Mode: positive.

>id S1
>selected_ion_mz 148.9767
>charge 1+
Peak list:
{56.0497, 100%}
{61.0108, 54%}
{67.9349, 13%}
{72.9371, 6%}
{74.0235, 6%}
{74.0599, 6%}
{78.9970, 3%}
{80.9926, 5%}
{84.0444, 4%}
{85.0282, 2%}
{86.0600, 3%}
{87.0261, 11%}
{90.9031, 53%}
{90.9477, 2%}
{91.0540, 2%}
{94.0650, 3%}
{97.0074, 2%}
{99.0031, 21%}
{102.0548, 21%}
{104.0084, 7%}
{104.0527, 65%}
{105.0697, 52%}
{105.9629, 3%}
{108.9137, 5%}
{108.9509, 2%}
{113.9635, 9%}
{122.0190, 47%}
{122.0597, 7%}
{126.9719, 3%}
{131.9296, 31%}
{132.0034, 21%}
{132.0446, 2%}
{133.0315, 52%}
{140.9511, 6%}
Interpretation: Unassigned. Observed at 407 s.

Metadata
Acquired on: Q Exactive
This injection: method: C8 reverse phase, positive mode, Q Exactive ddMS2; run type: blank
Dataset: Mice GIMap Small-Intestine Positive
Repository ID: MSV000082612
